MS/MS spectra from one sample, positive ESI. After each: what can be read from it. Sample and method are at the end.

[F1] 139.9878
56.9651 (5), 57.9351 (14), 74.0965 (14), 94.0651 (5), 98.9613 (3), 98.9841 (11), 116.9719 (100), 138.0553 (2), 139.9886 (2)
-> Likely inorganic or metal-containing ion. RT 12.6 min.

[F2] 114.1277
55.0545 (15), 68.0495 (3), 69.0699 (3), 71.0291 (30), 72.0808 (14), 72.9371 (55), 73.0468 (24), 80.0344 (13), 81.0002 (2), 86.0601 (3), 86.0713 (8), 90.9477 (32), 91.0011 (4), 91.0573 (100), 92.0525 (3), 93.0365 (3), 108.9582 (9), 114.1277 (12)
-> Ion C7H16N+, likely [M+H]+ of C7H15N; structure open. Much of the strong signal is not assigned to this ion. RT 12.5 min.

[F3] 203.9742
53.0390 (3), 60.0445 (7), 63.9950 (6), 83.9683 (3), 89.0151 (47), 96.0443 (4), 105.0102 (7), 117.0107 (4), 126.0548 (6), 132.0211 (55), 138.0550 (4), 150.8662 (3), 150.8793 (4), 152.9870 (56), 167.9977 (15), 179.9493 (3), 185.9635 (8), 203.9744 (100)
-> Ion C5H9Cl3NO+, likely [M+H]+ of C5H8Cl3NO; structure open. RT 12.6 min.
Fragment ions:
- m/z 53.0390 C4H5+
- m/z 60.0445 C2H6NO+
- m/z 63.9950 CH3ClN+
- m/z 89.0151 C4H6Cl+
- m/z 105.0102 C4H6ClO+ (loss of CH3Cl2N)
- m/z 152.9870 C5H7Cl2O+ (loss of H2ClN)
- m/z 167.9977 C5H8Cl2NO+ (loss of HCl)
- m/z 185.9635 C5H7Cl3N+ (loss of H2O)
- m/z 203.9744 precursor

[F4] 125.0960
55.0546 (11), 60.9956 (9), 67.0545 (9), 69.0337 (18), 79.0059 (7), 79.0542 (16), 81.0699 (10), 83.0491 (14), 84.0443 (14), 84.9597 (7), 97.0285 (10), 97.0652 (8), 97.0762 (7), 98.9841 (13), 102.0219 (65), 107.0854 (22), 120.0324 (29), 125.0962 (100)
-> Ion formula C8H13O+; adduct and structure open. RT 12.4 min.

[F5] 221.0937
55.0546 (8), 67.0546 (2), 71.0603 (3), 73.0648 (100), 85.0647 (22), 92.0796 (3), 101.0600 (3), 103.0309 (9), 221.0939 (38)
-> Tentative composition C11H18KO2+. This ion alone may not settle the call. RT 12.5 min.
Fragment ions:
- m/z 55.0546 C4H7+
- m/z 73.0648 C4H9O+
- m/z 85.0647 C5H9O+
- m/z 221.0939 precursor

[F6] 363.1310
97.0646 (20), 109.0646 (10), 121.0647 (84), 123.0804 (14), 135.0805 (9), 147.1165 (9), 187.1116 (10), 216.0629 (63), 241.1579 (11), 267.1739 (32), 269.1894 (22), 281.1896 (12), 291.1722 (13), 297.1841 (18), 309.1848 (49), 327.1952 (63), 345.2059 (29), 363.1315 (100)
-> Ion formula C19H20N2NaO4+; adduct and structure open. This ion alone may not settle the call. RT 12.4 min.

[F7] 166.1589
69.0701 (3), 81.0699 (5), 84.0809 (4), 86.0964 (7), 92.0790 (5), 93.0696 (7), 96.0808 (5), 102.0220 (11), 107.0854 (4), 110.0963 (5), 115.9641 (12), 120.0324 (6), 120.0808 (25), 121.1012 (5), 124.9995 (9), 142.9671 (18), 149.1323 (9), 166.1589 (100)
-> Tentative composition C11H20N+. RT 12.3 min.

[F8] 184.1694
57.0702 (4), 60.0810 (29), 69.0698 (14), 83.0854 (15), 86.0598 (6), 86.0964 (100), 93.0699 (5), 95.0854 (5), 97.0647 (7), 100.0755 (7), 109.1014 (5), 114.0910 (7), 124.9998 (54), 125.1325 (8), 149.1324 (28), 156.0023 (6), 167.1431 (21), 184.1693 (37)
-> Tentative composition C11H22NO+. RT 12.3 min.
Fragment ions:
- m/z 57.0702 C4H9+
- m/z 60.0810 C3H10N+
- m/z 69.0698 C5H9+
- m/z 83.0854 C6H11+
- m/z 86.0598 C4H8NO+ (loss of C7H14)
- m/z 86.0964 C5H12N+ (loss of C6H10O)
- m/z 93.0699 C7H9+ (loss of C4H13NO)
- m/z 95.0854 C7H11+ (loss of C4H11NO)
- m/z 97.0647 C6H9O+ (loss of C5H13N)
- m/z 100.0755 C5H10NO+ (loss of C6H12)
- m/z 109.1014 C8H13+ (loss of C3H9NO)
- m/z 114.0910 C6H12NO+ (loss of C5H10)
- m/z 125.1325 C9H17+ (loss of C2H5NO)
- m/z 149.1324 C11H17+ (loss of H2O + NH3)
- m/z 167.1431 C11H19O+ (loss of NH3)
- m/z 184.1693 precursor

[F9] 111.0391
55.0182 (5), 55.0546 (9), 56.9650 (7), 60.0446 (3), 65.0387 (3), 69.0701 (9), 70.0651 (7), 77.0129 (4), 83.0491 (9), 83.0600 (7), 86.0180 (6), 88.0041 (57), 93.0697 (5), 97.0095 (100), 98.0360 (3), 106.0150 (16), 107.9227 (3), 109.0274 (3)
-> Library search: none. No confident formula. RT 12.3 min.

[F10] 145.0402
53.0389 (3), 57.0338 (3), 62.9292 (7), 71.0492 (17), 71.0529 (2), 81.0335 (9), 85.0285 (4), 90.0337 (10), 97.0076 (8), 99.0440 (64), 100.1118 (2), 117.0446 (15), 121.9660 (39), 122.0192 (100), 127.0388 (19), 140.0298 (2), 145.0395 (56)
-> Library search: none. No confident formula. Neutral losses: CO to 117.0446. Low-mass fragments fit 117.0446 C7H5N2+, 90.0337 C6H4N+, 81.0335 C5H5O+, 71.0492 C4H7O+. RT 12.4 min.

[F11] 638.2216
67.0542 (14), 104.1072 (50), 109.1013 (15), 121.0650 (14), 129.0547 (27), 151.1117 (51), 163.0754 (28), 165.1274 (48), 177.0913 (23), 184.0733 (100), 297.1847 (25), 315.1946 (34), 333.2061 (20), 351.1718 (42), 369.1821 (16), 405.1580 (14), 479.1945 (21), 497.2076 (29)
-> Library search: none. No confident formula. Low-mass fragments fit 165.1274 C11H17O+, 151.1117 C10H15O+, 129.0547 C6H9O3+, 121.0650 C8H9O+, 109.1013 C8H13+, 104.1072 C5H14NO+, 67.0542 C5H7+. Possible markers: 104.1072 (choline). RT 12.4 min.

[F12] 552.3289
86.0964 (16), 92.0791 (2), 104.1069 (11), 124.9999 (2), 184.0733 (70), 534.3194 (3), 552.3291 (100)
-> A weak lead: LPC 18:2;O2, C26H50NO9P, [M+H]+. RT 12.7 min.
Fragment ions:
- m/z 86.0964 C5H12N+
- m/z 104.1069 C5H14NO+
- m/z 184.0733 C5H15NO4P+
- m/z 534.3194 C26H49NO8P+ (loss of H2O)
- m/z 552.3291 precursor

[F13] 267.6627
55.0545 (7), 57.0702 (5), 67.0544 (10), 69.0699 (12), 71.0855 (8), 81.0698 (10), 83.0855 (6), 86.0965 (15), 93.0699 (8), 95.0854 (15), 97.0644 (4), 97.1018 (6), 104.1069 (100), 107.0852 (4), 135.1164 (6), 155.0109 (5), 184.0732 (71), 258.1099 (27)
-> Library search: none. No confident formula. Low-mass fragments fit 67.0544 C5H7+, 55.0545 C4H7+. RT 12.5 min.

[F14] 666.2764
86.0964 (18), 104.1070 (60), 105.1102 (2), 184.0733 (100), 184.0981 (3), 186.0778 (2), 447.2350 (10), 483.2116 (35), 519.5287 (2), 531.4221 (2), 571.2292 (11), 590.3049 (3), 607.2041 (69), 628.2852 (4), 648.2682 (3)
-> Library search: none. No confident formula. Neutral losses: C3H9N to 607.2041. Low-mass fragments fit 104.1070 C5H14NO+, 86.0964 C5H12N+. Possible markers: 104.1070 (choline). RT 12.7 min.

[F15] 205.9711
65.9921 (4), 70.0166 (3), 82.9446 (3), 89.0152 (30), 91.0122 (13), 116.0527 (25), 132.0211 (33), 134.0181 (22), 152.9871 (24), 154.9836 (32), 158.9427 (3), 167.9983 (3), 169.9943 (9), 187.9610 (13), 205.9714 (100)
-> Ion formula C5H9Cl3NO+; adduct and structure open. The selected precursor is its M+2 isotope peak. RT 12.6 min.

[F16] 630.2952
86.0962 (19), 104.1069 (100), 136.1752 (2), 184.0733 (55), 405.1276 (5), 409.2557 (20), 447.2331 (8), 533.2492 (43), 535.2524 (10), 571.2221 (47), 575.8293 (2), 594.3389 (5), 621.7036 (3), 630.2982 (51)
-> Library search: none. No confident formula. Neutral losses: C3H9N to 571.2221. Low-mass fragments fit 104.1069 C5H14NO+, 86.0962 C5H12N+. Possible markers: 104.1069 (choline). RT 12.6 min.

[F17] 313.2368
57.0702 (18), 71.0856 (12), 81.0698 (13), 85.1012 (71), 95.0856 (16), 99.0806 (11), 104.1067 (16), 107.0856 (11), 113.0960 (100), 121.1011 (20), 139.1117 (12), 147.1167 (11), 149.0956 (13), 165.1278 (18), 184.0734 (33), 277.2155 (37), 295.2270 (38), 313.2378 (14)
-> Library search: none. No confident formula. Neutral losses: H2O to 295.2270, 2 H2O to 277.2155. Low-mass fragments fit 165.1278 C11H17O+, 139.1117 C9H15O+, 121.1011 C9H13+, 113.0960 C7H13O+, 107.0856 C8H11+, 104.1067 C5H14NO+, 99.0806 C6H11O+, 95.0856 C7H11+, 85.1012 C6H13+, 81.0698 C6H9+, 71.0856 C5H11+, 57.0702 C4H9+. Possible markers: 104.1067 (choline). RT 12.6 min.

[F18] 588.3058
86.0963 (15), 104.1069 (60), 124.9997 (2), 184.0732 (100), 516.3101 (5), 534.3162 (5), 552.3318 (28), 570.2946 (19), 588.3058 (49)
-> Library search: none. Ranked ion formulas (unconfirmed): C34H42N3O6+ 0.72. If right, neutral C34H41N3O6, [M+H]+. If C34H42N3O6+: peaks explained: 570.2946 C34H40N3O5+, 516.3101 C33H42NO4+, 104.1069 C5H14NO+, 86.0963 C5H12N+. Neutral losses: H2O to 570.2946. RT 12.5 min.

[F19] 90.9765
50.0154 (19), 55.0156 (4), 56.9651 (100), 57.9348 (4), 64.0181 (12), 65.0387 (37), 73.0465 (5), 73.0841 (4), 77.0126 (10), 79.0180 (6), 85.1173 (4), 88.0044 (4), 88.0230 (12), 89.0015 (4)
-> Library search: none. No confident formula. RT 12.3 min.

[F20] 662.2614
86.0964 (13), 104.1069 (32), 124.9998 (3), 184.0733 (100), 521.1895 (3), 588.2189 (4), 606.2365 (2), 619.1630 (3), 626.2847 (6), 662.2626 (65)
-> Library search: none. No confident formula. Low-mass fragments fit 104.1069 C5H14NO+, 86.0964 C5H12N+. Possible markers: 104.1069 (choline). RT 12.4 min.

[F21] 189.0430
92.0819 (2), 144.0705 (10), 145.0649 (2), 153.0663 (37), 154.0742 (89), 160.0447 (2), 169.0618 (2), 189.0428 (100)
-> Ion C7H10ClN2O2+, likely [M+H]+ of C7H9ClN2O2; structure open. RT 12.4 min.
Fragment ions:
- m/z 153.0663 C7H9N2O2+ (loss of HCl)
- m/z 154.0742 C7H10N2O2+•
- m/z 189.0428 precursor

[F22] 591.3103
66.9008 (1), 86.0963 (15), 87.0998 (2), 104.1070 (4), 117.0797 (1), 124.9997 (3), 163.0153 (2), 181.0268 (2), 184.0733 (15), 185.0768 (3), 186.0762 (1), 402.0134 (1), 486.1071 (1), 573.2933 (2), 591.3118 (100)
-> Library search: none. No confident formula. Low-mass fragments fit 104.1070 C5H14NO+, 86.0963 C5H12N+. Possible markers: 104.1070 (choline). RT 12.5 min.

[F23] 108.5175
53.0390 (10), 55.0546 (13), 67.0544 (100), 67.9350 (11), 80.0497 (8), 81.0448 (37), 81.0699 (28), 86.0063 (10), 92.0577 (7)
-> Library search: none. No confident formula. RT 12.3 min.

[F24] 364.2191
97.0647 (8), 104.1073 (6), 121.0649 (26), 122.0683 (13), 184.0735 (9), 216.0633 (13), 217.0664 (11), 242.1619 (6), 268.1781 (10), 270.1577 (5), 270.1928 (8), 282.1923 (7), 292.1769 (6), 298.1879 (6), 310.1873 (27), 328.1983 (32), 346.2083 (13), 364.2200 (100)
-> Tentative composition C21H31O5+. The selected precursor is its M+1 isotope peak. RT 12.4 min.

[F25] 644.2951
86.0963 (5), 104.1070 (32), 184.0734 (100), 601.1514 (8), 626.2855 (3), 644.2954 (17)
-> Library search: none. Ranked ion formulas (unconfirmed): C36H42N3O8+ 0.29. Low-mass fragments fit 104.1070 C5H14NO+, 86.0963 C5H12N+. Possible markers: 104.1070 (choline). RT 12.7 min.

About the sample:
Species: Homo sapiens
Preparation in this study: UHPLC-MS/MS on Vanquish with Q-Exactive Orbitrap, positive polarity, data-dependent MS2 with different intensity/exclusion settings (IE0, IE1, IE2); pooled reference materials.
Sample: material: serum (reference material SRM 971); method: LC-MS/MS positive, data-dependent MS2 setting IE1
Project: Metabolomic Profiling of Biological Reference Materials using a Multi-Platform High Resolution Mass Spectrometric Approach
Keywords: Metabolomics, Biofluid
